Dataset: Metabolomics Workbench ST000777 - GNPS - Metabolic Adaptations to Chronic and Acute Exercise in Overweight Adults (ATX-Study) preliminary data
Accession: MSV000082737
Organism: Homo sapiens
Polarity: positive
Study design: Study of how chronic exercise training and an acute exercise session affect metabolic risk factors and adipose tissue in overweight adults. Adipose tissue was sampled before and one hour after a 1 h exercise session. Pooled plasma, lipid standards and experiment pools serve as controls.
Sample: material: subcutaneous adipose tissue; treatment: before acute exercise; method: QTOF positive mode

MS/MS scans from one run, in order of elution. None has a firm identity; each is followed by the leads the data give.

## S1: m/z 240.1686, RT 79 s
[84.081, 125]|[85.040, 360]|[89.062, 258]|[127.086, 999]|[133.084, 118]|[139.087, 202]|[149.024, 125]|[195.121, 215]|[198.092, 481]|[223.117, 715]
Small ions: 84.081 C5H10N+.

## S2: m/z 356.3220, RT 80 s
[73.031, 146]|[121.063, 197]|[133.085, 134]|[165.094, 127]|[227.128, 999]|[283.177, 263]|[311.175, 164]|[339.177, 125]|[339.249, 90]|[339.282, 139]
No confident match or formula.

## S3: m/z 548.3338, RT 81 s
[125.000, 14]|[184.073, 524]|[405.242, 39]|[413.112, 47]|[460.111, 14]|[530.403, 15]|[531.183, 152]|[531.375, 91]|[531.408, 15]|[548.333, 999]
Candidate ion formulas, none certain: C27H51NO8P+ (score 0.10, explains 40%).

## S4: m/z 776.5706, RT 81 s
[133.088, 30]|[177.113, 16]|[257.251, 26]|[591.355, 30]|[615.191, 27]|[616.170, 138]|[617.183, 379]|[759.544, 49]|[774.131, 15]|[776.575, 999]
Best ion formula, uncertain: C38H82NO14+. This spectrum alone may not be enough to confirm it.

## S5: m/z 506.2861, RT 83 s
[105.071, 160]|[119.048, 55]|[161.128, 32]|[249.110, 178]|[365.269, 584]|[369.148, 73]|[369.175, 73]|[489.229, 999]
Neutral losses: C2H8NO4P to 365.269. Small ions: 105.071 C8H9+.

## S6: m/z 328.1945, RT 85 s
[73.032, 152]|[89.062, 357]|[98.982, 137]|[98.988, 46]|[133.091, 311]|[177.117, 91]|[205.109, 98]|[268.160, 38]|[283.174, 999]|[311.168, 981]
Neutral losses: NH3 to 311.168, CH3NO to 283.174.

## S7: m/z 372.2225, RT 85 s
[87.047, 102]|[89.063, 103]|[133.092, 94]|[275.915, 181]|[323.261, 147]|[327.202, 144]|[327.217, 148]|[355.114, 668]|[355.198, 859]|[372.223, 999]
Neutral losses: NH3 to 355.198, CH3NO to 327.202.

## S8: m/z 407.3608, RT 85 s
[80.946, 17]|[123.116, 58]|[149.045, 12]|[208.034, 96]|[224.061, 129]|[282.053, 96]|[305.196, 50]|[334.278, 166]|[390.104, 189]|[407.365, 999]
Best ion formula, uncertain: C25H47N2O2+.

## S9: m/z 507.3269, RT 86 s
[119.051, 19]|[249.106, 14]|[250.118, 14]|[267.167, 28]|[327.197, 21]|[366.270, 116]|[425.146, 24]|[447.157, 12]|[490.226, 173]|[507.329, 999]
Best ion formula, uncertain: C27H48NaO7+. Another ion of the same compound would help confirm this.

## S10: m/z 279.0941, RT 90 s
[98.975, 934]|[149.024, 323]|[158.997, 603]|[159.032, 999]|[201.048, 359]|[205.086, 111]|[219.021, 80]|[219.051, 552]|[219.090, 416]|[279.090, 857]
Reads as metal adduct ion.

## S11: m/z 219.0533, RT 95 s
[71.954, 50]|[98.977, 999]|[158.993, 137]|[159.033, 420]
Reads as metal adduct ion.

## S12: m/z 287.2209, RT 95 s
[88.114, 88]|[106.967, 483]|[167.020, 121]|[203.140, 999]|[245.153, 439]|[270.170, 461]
Composition C16H31O4+; not identified further. Another ion of the same compound would help confirm this.

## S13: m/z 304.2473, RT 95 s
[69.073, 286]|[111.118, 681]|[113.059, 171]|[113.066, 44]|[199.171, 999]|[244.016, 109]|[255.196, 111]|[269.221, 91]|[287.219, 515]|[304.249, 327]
[M+NH4]+ of C16H30O4, probably 2,2,4-Trimethyl-1,3-pentadienol diisobutyrate, CC(C)C(=O)OCC(C)(C)C(OC(=O)C(C)C)C(C)C. Class: Carboxylic acids and derivatives.
Assigned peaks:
- 304.249 C16H34NO4+ precursor
- 255.196 C15H27O3+
- 199.171 C12H23O2+
- 113.059 C6H9O2+
- 111.118 C8H15+
Ranked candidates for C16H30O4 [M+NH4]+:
- 88% 2,2,4-Trimethyl-1,3-pentadienol diisobutyrate, CC(C)C(=O)OCC(C)(C)C(OC(=O)C(C)C)C(C)C
- 12% not listed

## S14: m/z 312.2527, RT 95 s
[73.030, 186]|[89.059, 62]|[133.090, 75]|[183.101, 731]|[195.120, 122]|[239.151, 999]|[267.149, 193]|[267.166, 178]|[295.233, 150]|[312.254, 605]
Composition C18H34NO3+; not identified further. This scan alone may not settle the call.

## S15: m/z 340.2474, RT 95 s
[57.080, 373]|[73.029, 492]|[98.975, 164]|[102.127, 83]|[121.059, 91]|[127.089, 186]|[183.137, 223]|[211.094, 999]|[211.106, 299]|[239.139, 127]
Small ions: 102.127 C6H16N+, 73.029 C3H5O2+.

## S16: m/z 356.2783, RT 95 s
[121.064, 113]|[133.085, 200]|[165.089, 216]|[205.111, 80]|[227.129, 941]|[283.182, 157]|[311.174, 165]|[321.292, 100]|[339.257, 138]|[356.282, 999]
[M+NH4]+ of C20H34O4; a weak lead is CC(C)(C)CC(C)(C)c1ccc(OCCOCCOCCO)cc1 or something close to it.
Assigned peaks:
- 356.282 C20H38NO4+ precursor
- 227.129 C12H19O4+
- 121.064 C8H9O+
Ranked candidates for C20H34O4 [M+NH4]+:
- 41% CC(C)(C)CC(C)(C)c1ccc(OCCOCCOCCO)cc1
- 59% not listed

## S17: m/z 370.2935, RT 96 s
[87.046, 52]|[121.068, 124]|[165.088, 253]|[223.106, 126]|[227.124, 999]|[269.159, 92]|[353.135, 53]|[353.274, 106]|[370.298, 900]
Best ion formula, uncertain: C21H40NO4+. This spectrum alone may not be enough to confirm it.

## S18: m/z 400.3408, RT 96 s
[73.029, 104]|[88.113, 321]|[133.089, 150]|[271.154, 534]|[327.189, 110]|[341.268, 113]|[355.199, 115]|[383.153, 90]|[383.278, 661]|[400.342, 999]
Neutral losses: C3H9N to 341.268. Small ions: 88.113 C5H14N+, 73.029 C3H5O2+.

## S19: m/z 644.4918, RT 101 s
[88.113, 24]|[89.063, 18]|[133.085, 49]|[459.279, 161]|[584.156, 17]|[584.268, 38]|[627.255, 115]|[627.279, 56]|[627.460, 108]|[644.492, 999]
Best ion formula, uncertain: C32H70NO11+. This scan alone may not settle the call.

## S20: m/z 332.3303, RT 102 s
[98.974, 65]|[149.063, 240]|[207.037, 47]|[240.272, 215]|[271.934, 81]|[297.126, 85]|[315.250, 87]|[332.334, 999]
Best ion formula, uncertain: C23H42N+.

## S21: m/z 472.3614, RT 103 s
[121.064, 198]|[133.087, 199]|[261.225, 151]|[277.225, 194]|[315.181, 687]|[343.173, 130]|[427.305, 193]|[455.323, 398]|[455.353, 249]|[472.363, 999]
Best ion formula, uncertain: C26H50NO6+. This spectrum alone may not be enough to confirm it.
Assigned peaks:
- 472.363 C26H50NO6+ precursor
- 427.305 C24H43O6+
- 315.181 C16H27O6+
- 121.064 C8H9O+

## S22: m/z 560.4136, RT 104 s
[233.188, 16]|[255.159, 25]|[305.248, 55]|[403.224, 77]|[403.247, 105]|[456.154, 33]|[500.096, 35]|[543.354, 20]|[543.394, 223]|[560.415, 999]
Likely formula C30H54O8 ([M+NH4]+, ion C30H58NO8+). This scan alone may not settle the call.
Assigned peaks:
- 560.415 C30H58NO8+ precursor
- 543.394 C30H55O8+
- 305.248 C20H33O2+
- 255.159 C14H23O4+
Ranked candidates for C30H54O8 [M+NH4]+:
- 9% CCCCCCCCCCc1ccc(OCCOCCOCCOCCOCCOCCOCCO)cc1 (in silico)
- 3% CCCCCCCC(C)(C)c1ccc(OCCOCCOCCOCCOCCOCCOCCO)cc1 (in silico)
- 88% not listed

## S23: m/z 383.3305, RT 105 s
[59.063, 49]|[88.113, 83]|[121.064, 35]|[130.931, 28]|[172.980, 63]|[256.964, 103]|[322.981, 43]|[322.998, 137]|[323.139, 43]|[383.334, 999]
Small ions: 88.113 C5H14N+.

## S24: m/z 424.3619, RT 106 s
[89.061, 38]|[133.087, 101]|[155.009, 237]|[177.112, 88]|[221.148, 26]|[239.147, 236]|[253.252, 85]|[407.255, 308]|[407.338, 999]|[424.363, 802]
[M+NH4]+ of C22H46O6; probably Laureth-5, CCCCCCCCCCCCOCCOCCOCCOCCOCCO or a near isomer. Class: Organooxygen compounds.
Assigned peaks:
- 424.363 C22H50NO6+ precursor
- 407.338 C22H47O6+
Ranked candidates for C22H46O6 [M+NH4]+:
- 77% Laureth-5, CCCCCCCCCCCCOCCOCCOCCOCCOCCO
- 4% CCCCCCCC(C)CCCOCCOCCOCCOCCOCCO
- 4% CCCCCCCCCC(C)COCCOCCOCCOCCOCCO
- 3% CCCCCCCCC(C)CCOCCOCCOCCOCCOCCO
- 12% not listed

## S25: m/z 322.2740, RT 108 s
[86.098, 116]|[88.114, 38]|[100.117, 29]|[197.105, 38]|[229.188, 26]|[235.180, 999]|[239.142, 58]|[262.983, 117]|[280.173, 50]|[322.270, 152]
Best ion formula, uncertain: C20H36NO2+. This scan alone may not settle the call. Much of the strong signal is not assigned to this ion.

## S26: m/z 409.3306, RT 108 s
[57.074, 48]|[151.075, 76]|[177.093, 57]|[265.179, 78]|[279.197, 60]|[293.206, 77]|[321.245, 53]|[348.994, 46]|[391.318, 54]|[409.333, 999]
Best ion formula, uncertain: C25H45O4+.

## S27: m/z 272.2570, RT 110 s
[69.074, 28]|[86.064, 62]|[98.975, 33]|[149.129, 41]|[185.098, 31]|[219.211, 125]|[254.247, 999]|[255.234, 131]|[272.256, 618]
Neutral losses: H2O to 254.247. Candidate ion formulas, none certain: C16H34NO2+ (score 0.91, explains 46%). The first would be C16H33NO2 as [M+H]+. Assuming C16H34NO2+: fragment formulas: 254.247 C16H32NO+, 219.211 C16H27+.

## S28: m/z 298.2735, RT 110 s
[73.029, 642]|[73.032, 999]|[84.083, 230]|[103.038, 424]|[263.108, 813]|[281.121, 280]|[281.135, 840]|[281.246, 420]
Small ions: 73.029 C3H5O2+.

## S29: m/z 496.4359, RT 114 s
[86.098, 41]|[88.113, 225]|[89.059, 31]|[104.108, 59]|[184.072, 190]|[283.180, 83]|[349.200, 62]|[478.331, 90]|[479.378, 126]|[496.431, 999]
Small ions: 104.108 C5H14NO+, 89.059 C4H9O2+, 88.113 C5H14N+, 86.098 C5H12N+.

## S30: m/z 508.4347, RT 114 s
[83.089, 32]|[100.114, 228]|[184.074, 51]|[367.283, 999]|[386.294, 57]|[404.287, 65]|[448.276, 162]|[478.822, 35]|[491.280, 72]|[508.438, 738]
Candidate ion formulas, none certain: C31H58NO4+ (score 0.13, explains 33%).

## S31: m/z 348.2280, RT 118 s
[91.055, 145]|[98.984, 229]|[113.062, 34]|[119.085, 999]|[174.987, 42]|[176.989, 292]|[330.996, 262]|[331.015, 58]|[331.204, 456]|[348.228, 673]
Neutral losses: NH3 to 331.204. Small ions: 119.085 C9H11+, 91.055 C7H7+.

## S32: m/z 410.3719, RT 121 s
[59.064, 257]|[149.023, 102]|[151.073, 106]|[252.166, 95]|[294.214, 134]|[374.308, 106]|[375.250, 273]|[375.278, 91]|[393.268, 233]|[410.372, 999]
No confident match or formula.

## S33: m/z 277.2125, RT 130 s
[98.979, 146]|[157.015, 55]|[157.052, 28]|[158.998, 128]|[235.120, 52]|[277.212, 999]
Composition C16H30NaO2+; not identified further. Another ion of the same compound would help confirm this.

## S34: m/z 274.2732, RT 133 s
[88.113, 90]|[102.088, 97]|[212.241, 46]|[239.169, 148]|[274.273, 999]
Composition C16H36NO2+; not identified further.
